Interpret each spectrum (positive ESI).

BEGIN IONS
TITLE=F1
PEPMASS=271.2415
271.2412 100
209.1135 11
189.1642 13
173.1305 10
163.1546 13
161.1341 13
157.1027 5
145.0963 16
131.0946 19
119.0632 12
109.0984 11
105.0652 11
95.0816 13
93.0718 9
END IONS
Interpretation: Best ion formula, uncertain: C20H31+. The call may need more than this one scan. Some main peaks are unassigned, so the spectrum may be mixed. Retention time: 571 s.

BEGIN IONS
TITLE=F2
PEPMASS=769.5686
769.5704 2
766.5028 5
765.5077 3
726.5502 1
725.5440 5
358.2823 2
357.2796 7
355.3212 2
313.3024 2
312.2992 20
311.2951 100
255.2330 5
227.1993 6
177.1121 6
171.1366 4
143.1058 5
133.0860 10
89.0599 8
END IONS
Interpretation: Tentatively CCCCCCCCCCCCCCCCCC(=O)OCCOCCOCCOCCOCCOCCOCCOCCOCCOCCOCCO or a related isomer (C40H80O13, [M+H]+). Estimated probability 0.65. Retention time: 377 s.
Assigned peaks: 89.0599 C4H9O2+ | 133.0860 C6H13O3+ | 143.1058 C8H15O2+ | 177.1121 C8H17O4+ | 227.1993 C14H27O2+ | 311.2951 C20H39O2+ | 357.2796 C24H37O2+ | 725.5440 C38H77O12+ (C2H4O lost) | 769.5704 C40H81O13+ precursor
Chance of each structure for C40H80O13 [M+H]+: CCCCCCCCCCCCCCCCCC(=O)OCCOCCOCCOCCOCCOCCOCCOCCOCCOCCOCCO (0.65) | not listed (0.35)

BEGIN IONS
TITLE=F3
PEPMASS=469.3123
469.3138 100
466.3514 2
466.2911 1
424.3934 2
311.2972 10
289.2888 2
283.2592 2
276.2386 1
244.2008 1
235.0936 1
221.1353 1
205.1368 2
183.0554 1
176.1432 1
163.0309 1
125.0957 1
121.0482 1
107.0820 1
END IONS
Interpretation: No confident match or formula. Retention time: 365 s.

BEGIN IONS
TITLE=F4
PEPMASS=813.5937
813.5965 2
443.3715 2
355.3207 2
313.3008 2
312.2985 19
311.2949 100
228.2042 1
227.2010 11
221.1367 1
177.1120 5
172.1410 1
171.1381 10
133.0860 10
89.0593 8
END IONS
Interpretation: Tentatively CCCCCCCCCCCCCCCCCC(=O)OCCOCCOCCOCCOCCOCCOCCOCCOCCOCCOCCOCCO or a related isomer (C42H84O14, [M+H]+). Estimated probability 0.67. Retention time: 368 s.
Assigned peaks: 89.0593 C4H9O2+ | 133.0860 C6H13O3+ | 171.1381 C10H19O2+ | 177.1120 C8H17O4+ | 227.2010 C14H27O2+ | 311.2949 C20H39O2+ | 813.5965 C42H85O14+ precursor
Chance of each structure for C42H84O14 [M+H]+: CCCCCCCCCCCCCCCCCC(=O)OCCOCCOCCOCCOCCOCCOCCOCCOCCOCCOCCOCCO (0.67) | not listed (0.33)

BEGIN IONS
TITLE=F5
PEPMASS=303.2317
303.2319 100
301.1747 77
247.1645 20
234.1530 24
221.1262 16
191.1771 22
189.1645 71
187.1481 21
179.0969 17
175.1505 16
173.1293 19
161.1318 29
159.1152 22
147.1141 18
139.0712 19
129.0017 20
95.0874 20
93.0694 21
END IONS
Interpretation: The ion is C20H31O2+. Some main peaks are unassigned, so the spectrum may be mixed. Retention time: 256 s.

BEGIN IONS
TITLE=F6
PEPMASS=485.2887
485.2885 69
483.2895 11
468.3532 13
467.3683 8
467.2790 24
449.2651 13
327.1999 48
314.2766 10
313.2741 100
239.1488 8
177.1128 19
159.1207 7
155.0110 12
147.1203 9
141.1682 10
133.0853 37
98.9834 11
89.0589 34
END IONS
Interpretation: Tentatively the lipid LPG 16:0 (C22H45O9P, [M+H]+). Estimated probability 0.59. Retention time: 242 s.
Assigned peaks: 89.0589 C4H9O2+ | 98.9834 H4O4P+ | 133.0853 C6H13O3+ | 155.0110 C3H8O5P+ | 177.1128 C8H17O4+ | 239.1488 C10H23O6+ | 313.2741 C19H37O3+ (C3H9O6P lost) | 449.2651 C22H42O7P+ (2 H2O lost) | 485.2885 C22H46O9P+ precursor

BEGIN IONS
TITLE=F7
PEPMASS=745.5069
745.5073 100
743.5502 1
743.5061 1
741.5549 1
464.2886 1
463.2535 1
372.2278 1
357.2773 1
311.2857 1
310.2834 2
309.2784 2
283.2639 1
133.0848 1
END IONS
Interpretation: The ion is C38H74NaO12+. Another ion of the same compound would help confirm this. Retention time: 347 s.

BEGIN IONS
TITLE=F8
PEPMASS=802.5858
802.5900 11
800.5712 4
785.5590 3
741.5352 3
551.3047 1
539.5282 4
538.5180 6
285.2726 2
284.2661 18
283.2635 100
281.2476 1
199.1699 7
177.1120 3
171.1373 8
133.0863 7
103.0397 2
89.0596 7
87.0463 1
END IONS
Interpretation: Likely CCCCCCCCCCCCCCCC(=O)OCCOCCOCCOCCOCCOCCOCCOCCOCCOCCOCCOCCO or a close isomer (C40H80O14, [M+NH4]+). Estimated probability 0.71. Retention time: 336 s.
Assigned peaks: 89.0596 C4H9O2+ | 133.0863 C6H13O3+ | 171.1373 C10H19O2+ | 199.1699 C12H23O2+ | 283.2635 C18H35O2+ | 802.5900 C40H84NO14+ precursor
Chance of each structure for C40H80O14 [M+NH4]+: CCCCCCCCCCCCCCCC(=O)OCCOCCOCCOCCOCCOCCOCCOCCOCCOCCOCCOCCO (0.71) | not listed (0.29)

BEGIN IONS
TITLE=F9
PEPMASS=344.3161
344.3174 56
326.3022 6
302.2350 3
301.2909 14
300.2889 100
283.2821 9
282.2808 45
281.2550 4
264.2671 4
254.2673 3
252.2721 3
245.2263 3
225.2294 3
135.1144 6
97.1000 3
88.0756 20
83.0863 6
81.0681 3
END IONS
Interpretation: Best ion formula, uncertain: C20H42NO3+. Another ion of the same compound would help confirm this. Estimated probability 0.53. Retention time: 320 s.
Assigned peaks: 83.0863 C6H11+ | 88.0756 C4H10NO+ | 264.2671 C18H34N+ (C2H8O3 lost) | 300.2889 C18H38NO2+ (C2H4O lost) | 344.3174 C20H42NO3+ precursor

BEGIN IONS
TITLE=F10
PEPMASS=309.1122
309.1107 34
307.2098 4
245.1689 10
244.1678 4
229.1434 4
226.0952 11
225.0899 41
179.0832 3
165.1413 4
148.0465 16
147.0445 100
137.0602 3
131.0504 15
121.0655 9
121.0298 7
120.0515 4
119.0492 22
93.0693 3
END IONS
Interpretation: Fragments with one fitting formula: 121.0655 C8H9O+. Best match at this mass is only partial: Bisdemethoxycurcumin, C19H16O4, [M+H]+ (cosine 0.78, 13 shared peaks). Retention time: 245 s.

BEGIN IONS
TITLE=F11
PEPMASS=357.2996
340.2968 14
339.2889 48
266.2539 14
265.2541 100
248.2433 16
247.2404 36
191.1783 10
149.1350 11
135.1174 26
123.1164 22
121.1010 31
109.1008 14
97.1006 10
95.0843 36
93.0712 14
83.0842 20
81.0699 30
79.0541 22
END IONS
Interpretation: The ion is C21H41O4+. This scan alone may not settle the call. Retention time: 359 s.

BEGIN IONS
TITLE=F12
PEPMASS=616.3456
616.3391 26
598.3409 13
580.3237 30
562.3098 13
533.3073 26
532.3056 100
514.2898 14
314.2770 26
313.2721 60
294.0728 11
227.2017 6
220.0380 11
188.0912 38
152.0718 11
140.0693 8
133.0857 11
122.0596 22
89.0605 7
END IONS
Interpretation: C27H55NO12P+; most likely C27H54NO12P as [M+H]+. No structure assigned. Estimated probability 0.84. Retention time: 251 s.
Assigned peaks: 89.0605 C4H9O2+ | 122.0596 C7H8NO+ | 133.0857 C6H13O3+ | 188.0912 C8H14NO4+ | 294.0728 C10H17NO7P+ | 313.2721 C19H37O3+ | 532.3056 C26H47NO8P+ (CH8O4 lost) | 580.3237 C27H51NO10P+ (2 H2O lost) | 616.3391 C27H55NO12P+ precursor
Chance of each structure for C27H54NO12P [M+H]+: CCCCCCCCCCCCCCCC(=O)OCC(O)COP(=O)(O)OCCNCC1(O)OCC(O)C(O)C1O (0.34) | CCCCCCCCCCCCCCCC(=O)OC(CO)COP(=O)(O)OCCNCC1(O)OCC(O)C(O)C1O (0.12) | not listed (0.54)

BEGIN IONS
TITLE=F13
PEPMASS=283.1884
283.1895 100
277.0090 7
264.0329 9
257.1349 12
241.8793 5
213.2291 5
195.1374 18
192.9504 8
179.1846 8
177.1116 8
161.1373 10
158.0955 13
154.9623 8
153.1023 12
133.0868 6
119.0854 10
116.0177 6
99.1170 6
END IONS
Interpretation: Fragments with one fitting formula: 119.0854 C9H11+, 99.1170 C7H15+. Retention time: 244 s.

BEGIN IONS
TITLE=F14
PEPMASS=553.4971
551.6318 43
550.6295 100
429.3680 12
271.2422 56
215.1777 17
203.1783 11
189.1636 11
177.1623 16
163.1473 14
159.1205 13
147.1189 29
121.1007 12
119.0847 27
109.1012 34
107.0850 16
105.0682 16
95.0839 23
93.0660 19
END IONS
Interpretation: Best ion formula, uncertain: C38H65O2+. Some main peaks are unassigned, so the spectrum may be mixed. Retention time: 572 s.

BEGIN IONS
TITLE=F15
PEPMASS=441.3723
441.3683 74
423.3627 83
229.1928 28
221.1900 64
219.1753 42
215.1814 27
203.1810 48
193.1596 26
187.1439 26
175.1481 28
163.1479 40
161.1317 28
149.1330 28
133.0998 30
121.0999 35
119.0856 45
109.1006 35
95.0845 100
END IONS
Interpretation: The ion at 221.1900 would be the monomer if this is a proton-bound dimer. Losses from the precursor: H2O to 423.3627. Fragments with one fitting formula: 163.1479 C12H19+, 161.1317 C12H17+, 149.1330 C11H17+, 119.0856 C9H11+, 109.1006 C8H13+. Retention time: 330 s.

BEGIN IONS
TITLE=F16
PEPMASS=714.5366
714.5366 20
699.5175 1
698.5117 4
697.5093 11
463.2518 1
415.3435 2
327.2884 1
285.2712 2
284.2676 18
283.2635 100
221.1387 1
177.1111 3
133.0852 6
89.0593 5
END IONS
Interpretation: Likely CCCCCCCCCCCCCCCC(=O)OCCOCCOCCOCCOCCOCCOCCOCCOCCOCCO or a close isomer (C36H72O12, [M+NH4]+). Likely class: Fatty Acyls. Estimated probability 0.73. Retention time: 338 s.
Assigned peaks: 89.0593 C4H9O2+ | 133.0852 C6H13O3+ | 283.2635 C18H35O2+ | 697.5093 C36H73O12+ (NH3 lost) | 714.5366 C36H76NO12+ precursor
Chance of each structure for C36H72O12 [M+NH4]+: CCCCCCCCCCCCCCCC(=O)OCCOCCOCCOCCOCCOCCOCCOCCOCCOCCO (0.73) | not listed (0.27)

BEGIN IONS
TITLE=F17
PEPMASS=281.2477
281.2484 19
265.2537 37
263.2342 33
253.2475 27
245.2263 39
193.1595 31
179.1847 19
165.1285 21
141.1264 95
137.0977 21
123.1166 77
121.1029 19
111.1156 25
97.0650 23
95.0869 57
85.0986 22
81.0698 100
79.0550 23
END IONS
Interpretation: The ion is C18H33O2+. Retention time: 319 s.

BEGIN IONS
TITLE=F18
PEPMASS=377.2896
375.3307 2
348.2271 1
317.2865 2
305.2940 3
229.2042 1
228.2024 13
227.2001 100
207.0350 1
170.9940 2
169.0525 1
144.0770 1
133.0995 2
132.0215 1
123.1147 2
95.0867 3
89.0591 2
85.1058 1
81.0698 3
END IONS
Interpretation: Formula candidates: C20H41O6+, score 0.21. Retention time: 282 s.

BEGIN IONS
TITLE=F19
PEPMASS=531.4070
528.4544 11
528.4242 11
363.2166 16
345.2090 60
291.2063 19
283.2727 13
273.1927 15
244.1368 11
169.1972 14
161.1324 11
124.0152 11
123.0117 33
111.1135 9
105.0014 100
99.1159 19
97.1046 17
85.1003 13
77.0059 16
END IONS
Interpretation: Likely CCCCCCCCCCCCOC(=O)CCSCCC(=O)OCCCCCCC(O)CCCCC or a close isomer (C30H58O5S, [M+H]+). Likely class: Carboxylic acids and derivatives. Estimated probability 0.76. Retention time: 543 s.
Assigned peaks: 77.0059 C2H5OS+ | 85.1003 C6H13+ | 99.1159 C7H15+ | 105.0014 C3H5O2S+ | 123.0117 C3H7O3S+ | 161.1324 C12H17+ | 345.2090 C18H33O4S+ (C12H26O lost)
Chance of each structure for C30H58O5S [M+H]+: Didodecyl 3,3'-sulphinylbispropionate, CCCCCCCCCCCCOC(=O)CC[S+]([O-])CCC(=O)OCCCCCCCCCCCC (0.23) | CCCCCCCCCCCCOC(=O)CCSCCC(=O)OCCCCCCC(O)CCCCC (0.09) | not listed (0.68)

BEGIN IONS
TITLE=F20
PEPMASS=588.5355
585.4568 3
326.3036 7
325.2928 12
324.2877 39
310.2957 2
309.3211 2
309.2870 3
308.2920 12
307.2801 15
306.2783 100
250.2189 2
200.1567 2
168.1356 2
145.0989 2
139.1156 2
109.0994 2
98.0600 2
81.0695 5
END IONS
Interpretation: Tentatively the lipid Cer 36:1;O2 (C36H71NO3, [M+Na]+). Another ion of the same compound would help confirm this. Estimated probability 0.57. Retention time: 565 s.
Assigned peaks: 81.0695 C6H9+ | 306.2783 C20H36NO+ | 308.2920 C18H39NNaO+ | 324.2877 C18H39NNaO2+ | 326.3036 C20H40NO2+

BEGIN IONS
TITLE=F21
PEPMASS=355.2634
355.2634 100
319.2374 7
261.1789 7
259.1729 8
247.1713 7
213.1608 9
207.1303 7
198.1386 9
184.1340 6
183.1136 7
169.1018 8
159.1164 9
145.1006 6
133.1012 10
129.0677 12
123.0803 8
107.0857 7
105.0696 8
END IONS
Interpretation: Best ion formula, uncertain: C24H35O2+. Retention time: 502 s.

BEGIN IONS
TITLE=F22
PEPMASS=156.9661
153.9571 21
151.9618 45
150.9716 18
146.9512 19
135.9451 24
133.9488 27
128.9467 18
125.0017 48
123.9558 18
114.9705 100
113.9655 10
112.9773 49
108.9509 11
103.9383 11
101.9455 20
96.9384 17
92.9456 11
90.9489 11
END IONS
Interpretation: Reads as inorganic or metal-containing ion. Estimated probability 0.65. Retention time: 636 s.

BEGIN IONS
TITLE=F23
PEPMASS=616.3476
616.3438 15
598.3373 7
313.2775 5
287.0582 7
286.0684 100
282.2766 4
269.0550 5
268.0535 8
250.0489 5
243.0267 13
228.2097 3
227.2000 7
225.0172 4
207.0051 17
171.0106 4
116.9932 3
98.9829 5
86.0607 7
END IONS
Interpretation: C27H55NO12P+; most likely C27H54NO12P as [M+H]+. No structure assigned. Estimated probability 0.76. Retention time: 604 s.
Assigned peaks: 86.0607 C4H8NO+ | 207.0051 C6H8O6P+ | 227.2000 C14H27O2+ | 243.0267 C6H12O8P+ | 250.0489 C15H8NO3+ | 286.0684 C8H17NO8P+ | 598.3373 C27H53NO11P+ (H2O lost) | 616.3438 C27H55NO12P+ precursor

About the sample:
Sample origin: Homo sapiens
Instrument: maXis
Material: feces (swab extract)
Extract: 90% ethanol-water
Data set: AMG Veg 500 09222016
Tags: fecal, American Gut, plant eaters
Repository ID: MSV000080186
